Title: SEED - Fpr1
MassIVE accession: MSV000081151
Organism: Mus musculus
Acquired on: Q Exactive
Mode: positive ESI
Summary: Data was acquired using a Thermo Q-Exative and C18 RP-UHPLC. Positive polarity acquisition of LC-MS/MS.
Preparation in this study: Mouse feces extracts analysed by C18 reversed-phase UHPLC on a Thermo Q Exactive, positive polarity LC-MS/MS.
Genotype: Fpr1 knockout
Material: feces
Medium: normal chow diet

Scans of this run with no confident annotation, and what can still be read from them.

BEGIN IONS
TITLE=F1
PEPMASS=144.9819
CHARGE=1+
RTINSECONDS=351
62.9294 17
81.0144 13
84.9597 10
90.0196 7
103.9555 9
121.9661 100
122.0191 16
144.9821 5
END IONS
Reads as inorganic or metal-containing ion. This scan alone may not settle the call. (p = 0.78)

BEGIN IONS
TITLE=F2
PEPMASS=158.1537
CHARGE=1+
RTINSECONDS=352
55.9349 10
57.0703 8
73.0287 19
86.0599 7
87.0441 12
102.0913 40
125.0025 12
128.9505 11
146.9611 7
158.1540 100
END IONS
Ion C9H20NO+, likely [M+H]+ of C9H19NO; structure open.

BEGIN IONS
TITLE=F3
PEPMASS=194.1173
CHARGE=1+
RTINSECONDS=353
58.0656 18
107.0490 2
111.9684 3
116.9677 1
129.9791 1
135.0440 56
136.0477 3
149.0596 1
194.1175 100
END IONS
Tentatively (4-carboxyphenyl)methyl-trimethylazanium, C[N+](C)(C)Cc1ccc(C(=O)O)cc1 (C11H16NO2, [M]+). (p = 0.58).
Peak formulas, by exact mass: 194.1175 precursor | 135.0440 C8H7O2+ (C3H9N lost) | 107.0490 C7H7O+ (C4H9NO lost) | 58.0656 C3H8N+
Possible structures for C11H16NO2 [M]+ (probability): (4-carboxyphenyl)methyl-trimethylazanium, C[N+](C)(C)Cc1ccc(C(=O)O)cc1 0.58 | (3-carboxyphenyl)methyl-trimethylazanium, C[N+](C)(C)Cc1cccc(C(=O)O)c1 0.06 | other 0.36

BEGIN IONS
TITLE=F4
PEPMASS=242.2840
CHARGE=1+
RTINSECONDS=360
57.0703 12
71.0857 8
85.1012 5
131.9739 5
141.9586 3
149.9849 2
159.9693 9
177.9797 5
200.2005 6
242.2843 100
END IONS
Ion formula C16H36N+; adduct and structure open. This scan alone may not settle the call.

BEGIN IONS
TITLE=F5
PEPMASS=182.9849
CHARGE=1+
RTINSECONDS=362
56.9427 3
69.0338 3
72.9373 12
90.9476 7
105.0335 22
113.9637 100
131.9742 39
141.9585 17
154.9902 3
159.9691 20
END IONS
Reads as inorganic or metal-containing ion. (p = 0.80)

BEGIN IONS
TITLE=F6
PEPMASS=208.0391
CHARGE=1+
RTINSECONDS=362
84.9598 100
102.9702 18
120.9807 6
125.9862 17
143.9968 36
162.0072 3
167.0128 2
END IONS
Reads as calcium adduct ion (CaC7H10N3O2+). (p = 0.80)

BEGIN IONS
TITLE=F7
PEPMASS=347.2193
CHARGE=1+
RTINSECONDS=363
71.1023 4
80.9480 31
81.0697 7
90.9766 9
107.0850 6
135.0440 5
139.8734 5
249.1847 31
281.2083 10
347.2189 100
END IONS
Best ion formula, uncertain: C19H32NaO4+. This ion alone may not settle the call. (p = 0.55).
Peak formulas, by exact mass: 347.2189 precursor | 281.2083 C15H30NaO3+ (C4H2O lost) | 249.1847 C16H25O2+ (C3H7NaO2 lost) | 135.0440 C8H7O2+ | 107.0850 C8H11+ | 81.0697 C6H9+

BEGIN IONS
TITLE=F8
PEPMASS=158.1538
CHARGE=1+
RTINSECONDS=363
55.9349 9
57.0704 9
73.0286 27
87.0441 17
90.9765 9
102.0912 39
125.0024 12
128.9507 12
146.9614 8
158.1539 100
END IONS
Ion C9H20NO+, likely [M+H]+ of C9H19NO; structure open.

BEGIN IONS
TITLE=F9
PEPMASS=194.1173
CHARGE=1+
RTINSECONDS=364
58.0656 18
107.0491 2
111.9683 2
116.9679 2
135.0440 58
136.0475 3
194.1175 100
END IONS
Tentatively (4-carboxyphenyl)methyl-trimethylazanium, C[N+](C)(C)Cc1ccc(C(=O)O)cc1 (C11H16NO2, [M]+). (p = 0.58).
Peak formulas, by exact mass: 194.1175 precursor | 135.0440 C8H7O2+ (C3H9N lost) | 58.0656 C3H8N+
Possible structures for C11H16NO2 [M]+ (probability): (4-carboxyphenyl)methyl-trimethylazanium, C[N+](C)(C)Cc1ccc(C(=O)O)cc1 0.58 | (3-carboxyphenyl)methyl-trimethylazanium, C[N+](C)(C)Cc1cccc(C(=O)O)c1 0.06 | other 0.36

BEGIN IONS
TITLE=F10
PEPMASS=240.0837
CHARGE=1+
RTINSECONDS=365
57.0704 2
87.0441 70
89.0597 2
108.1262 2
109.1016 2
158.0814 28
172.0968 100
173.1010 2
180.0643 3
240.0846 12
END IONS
Best ion formula, uncertain: C9H15NNaO5+. This ion alone may not settle the call. (p = 0.67).
Peak formulas, by exact mass: 240.0846 precursor | 172.0968 C8H14NO3+ (CHNaO2 lost) | 158.0814 C7H12NO3+ (C2H3NaO2 lost) | 87.0441 C4H7O2+

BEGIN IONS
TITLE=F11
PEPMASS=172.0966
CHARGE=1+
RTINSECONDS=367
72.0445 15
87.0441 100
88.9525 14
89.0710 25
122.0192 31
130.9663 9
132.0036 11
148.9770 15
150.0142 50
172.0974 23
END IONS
Best ion formula, uncertain: C8H14NO3+.

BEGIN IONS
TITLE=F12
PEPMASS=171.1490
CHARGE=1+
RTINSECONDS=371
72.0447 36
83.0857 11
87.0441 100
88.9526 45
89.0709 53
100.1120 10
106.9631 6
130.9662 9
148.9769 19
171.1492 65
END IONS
Ion C9H19N2O+, likely [M+H]+ of C9H18N2O; structure open.

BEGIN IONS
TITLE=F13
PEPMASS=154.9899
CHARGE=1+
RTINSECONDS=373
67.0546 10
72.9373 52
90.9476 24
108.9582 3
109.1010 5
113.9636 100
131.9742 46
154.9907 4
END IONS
Reads as inorganic or metal-containing ion. (p = 0.80)

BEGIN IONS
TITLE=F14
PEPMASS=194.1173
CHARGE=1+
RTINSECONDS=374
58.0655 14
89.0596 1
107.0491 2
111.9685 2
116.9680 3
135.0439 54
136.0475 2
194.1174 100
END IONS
Tentatively (4-carboxyphenyl)methyl-trimethylazanium, C[N+](C)(C)Cc1ccc(C(=O)O)cc1 (C11H16NO2, [M]+). (p = 0.58).
Peak formulas, by exact mass: 194.1174 precursor | 135.0439 C8H7O2+ (C3H9N lost) | 107.0491 C7H7O+ (C4H9NO lost) | 58.0655 C3H8N+
Possible structures for C11H16NO2 [M]+ (probability): (4-carboxyphenyl)methyl-trimethylazanium, C[N+](C)(C)Cc1ccc(C(=O)O)cc1 0.58 | (3-carboxyphenyl)methyl-trimethylazanium, C[N+](C)(C)Cc1cccc(C(=O)O)c1 0.06 | other 0.36

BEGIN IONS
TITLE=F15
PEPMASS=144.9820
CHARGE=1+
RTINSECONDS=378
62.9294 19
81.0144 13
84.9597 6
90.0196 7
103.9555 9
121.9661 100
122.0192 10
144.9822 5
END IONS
Reads as inorganic or metal-containing ion. (p = 0.80)

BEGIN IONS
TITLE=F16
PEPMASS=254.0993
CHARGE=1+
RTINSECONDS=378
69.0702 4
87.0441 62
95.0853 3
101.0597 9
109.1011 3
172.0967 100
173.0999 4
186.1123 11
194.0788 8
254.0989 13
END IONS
Tentatively 2-[acetyl(2-acetyloxyethyl)amino]ethyl acetate, CC(=O)OCCN(CCOC(C)=O)C(C)=O (C10H17NO5, [M+Na]+). Class: Carboxylic acids and derivatives. (p = 0.64).
Peak formulas, by exact mass: 254.0989 precursor | 194.0788 C8H13NNaO3+ (C2H4O2 lost) | 186.1123 C9H16NO3+ (CHNaO2 lost) | 172.0967 C8H14NO3+ (C2H3NaO2 lost) | 101.0597 C5H9O2+ | 87.0441 C4H7O2+
Possible structures for C10H17NO5 [M+Na]+ (probability): 2-[acetyl(2-acetyloxyethyl)amino]ethyl acetate, CC(=O)OCCN(CCOC(C)=O)C(C)=O 0.64 | other 0.36

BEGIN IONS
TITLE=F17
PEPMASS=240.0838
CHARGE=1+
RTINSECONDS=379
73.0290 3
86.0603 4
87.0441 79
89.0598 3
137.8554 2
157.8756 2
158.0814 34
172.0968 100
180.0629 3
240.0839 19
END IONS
Ion C9H15NNaO5+, likely [M+Na]+ of C9H15NO5; structure open. This ion alone may not settle the call. (p = 0.86).
Peak formulas, by exact mass: 240.0839 precursor | 172.0968 C8H14NO3+ (CHNaO2 lost) | 158.0814 C7H12NO3+ (C2H3NaO2 lost) | 87.0441 C4H7O2+

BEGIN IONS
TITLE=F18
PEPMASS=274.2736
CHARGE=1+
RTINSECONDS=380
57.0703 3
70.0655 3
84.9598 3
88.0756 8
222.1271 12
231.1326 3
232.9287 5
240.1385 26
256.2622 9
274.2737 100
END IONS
Ion formula C16H36NO2+; adduct and structure open. This scan alone may not settle the call.

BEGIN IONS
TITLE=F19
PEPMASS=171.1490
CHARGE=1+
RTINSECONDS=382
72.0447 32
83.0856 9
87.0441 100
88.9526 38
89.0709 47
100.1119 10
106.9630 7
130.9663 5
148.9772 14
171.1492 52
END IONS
Ion C9H19N2O+, likely [M+H]+ of C9H18N2O; structure open. Much of the strong signal is not assigned to this ion.

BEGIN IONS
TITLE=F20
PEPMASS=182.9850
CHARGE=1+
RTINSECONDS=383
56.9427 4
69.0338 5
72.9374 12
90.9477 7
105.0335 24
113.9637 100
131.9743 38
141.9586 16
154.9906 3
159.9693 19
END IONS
Reads as inorganic or metal-containing ion. (p = 0.80)

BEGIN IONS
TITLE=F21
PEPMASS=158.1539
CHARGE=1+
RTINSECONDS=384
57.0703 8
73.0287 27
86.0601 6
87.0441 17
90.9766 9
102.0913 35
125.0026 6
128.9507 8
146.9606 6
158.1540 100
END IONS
Ion C9H20NO+, likely [M+H]+ of C9H19NO; structure open.

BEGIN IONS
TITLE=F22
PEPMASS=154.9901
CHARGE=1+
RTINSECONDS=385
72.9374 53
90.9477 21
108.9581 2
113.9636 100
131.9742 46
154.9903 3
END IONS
Reads as inorganic or metal-containing ion. (p = 0.80)

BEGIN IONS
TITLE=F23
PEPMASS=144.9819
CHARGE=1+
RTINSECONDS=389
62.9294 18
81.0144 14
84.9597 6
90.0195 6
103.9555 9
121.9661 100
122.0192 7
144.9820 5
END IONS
Reads as inorganic or metal-containing ion. (p = 0.80)

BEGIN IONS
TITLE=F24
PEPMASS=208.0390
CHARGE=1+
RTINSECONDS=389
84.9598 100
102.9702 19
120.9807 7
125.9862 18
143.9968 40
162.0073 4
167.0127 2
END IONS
Reads as calcium adduct ion (CaC7H10N3O2+). (p = 0.80)

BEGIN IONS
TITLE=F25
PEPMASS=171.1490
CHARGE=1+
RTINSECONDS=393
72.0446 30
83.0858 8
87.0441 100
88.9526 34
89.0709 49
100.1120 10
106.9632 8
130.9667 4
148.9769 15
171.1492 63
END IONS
Ion C9H19N2O+, likely [M+H]+ of C9H18N2O; structure open. Much of the strong signal is not assigned to this ion.

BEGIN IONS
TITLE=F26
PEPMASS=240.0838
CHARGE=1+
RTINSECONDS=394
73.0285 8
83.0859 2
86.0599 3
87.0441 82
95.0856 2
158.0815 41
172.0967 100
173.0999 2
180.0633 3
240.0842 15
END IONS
Best ion formula, uncertain: C9H15NNaO5+. This ion alone may not settle the call. (p = 0.69).
Peak formulas, by exact mass: 240.0842 precursor | 172.0967 C8H14NO3+ (CHNaO2 lost) | 158.0815 C7H12NO3+ (C2H3NaO2 lost) | 87.0441 C4H7O2+ | 73.0285 C3H5O2+

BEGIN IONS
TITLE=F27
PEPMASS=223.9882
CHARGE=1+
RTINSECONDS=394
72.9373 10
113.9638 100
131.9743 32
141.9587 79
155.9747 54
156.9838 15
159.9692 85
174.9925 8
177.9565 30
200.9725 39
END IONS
Reads as inorganic or metal-containing ion. (p = 0.80)

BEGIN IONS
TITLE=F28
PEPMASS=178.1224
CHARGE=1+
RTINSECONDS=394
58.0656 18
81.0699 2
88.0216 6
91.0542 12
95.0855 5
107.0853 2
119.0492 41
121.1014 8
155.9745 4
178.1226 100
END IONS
Ion C11H16NO+, likely [M]+ of C11H16NO; structure open. (p = 0.87).
Peak formulas, by exact mass: 178.1226 precursor | 121.1014 C9H13+ (C2H3NO lost) | 119.0492 C8H7O+ (C3H9N lost) | 107.0853 C8H11+ (C3H5NO lost) | 95.0855 C7H11+ (C4H5NO lost) | 91.0542 C7H7+ (C4H9NO lost) | 81.0699 C6H9+ (C5H7NO lost) | 58.0656 C3H8N+
Possible structures for C11H16NO [M]+ (probability): (2-formylphenyl)methyl-trimethylazanium, C[N+](C)(C)Cc1ccccc1C=O 0.26 | trimethyl(phenacyl)azanium, C[N+](C)(C)CC(=O)c1ccccc1 0.14 | (3-formylphenyl)methyl-trimethylazanium, C[N+](C)(C)Cc1cccc(C=O)c1 0.12 | (4-formylphenyl)methyl-trimethylazanium, C[N+](C)(C)Cc1ccc(C=O)cc1 0.10 | other 0.38

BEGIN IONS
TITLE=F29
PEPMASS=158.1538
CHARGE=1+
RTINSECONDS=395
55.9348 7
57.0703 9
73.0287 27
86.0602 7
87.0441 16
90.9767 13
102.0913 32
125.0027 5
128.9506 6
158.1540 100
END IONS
Ion C9H20NO+, likely [M+H]+ of C9H19NO; structure open.

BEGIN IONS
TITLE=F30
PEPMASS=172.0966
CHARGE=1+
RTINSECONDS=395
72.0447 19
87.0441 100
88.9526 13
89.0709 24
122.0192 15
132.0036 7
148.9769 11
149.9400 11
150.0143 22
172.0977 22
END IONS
Best ion formula, uncertain: C8H14NO3+. (p = 0.72).
Peak formulas, by exact mass: 172.0977 precursor | 87.0441 C4H7O2+ (C4H7NO lost) | 72.0447 C3H6NO+

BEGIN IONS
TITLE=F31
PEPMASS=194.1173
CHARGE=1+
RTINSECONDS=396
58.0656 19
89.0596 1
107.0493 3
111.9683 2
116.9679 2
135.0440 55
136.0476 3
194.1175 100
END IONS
Tentatively (4-carboxyphenyl)methyl-trimethylazanium, C[N+](C)(C)Cc1ccc(C(=O)O)cc1 (C11H16NO2, [M]+). (p = 0.58).
Peak formulas, by exact mass: 194.1175 precursor | 135.0440 C8H7O2+ (C3H9N lost) | 107.0493 C7H7O+ (C4H9NO lost) | 58.0656 C3H8N+
Possible structures for C11H16NO2 [M]+ (probability): (4-carboxyphenyl)methyl-trimethylazanium, C[N+](C)(C)Cc1ccc(C(=O)O)cc1 0.58 | (3-carboxyphenyl)methyl-trimethylazanium, C[N+](C)(C)Cc1cccc(C(=O)O)c1 0.06 | other 0.36

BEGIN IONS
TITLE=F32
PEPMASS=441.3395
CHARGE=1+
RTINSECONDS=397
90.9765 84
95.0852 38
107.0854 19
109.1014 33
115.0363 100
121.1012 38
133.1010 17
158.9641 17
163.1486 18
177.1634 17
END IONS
Small ions: 163.1486 C12H19+, 133.1010 C10H13+, 121.1012 C9H13+, 109.1014 C8H13+, 107.0854 C8H11+, 95.0852 C7H11+. No formula scored well. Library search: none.

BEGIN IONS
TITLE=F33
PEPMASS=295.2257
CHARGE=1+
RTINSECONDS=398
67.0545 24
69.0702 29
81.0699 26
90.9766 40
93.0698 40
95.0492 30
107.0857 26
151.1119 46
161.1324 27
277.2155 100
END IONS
Tentatively the lipid FA 18:3;O (C18H30O3, [M+H]+). (p = 0.64).
Peak formulas, by exact mass: 277.2155 C18H29O2+ (H2O lost) | 161.1324 C12H17+ | 151.1119 C10H15O+ | 107.0857 C8H11+ | 95.0492 C6H7O+ | 93.0698 C7H9+ | 81.0699 C6H9+ | 69.0702 C5H9+ | 67.0545 C5H7+

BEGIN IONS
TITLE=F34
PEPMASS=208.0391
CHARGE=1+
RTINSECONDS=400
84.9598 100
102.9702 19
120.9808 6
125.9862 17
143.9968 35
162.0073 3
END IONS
Reads as calcium adduct ion (CaC7H10N3O2+). (p = 0.80)
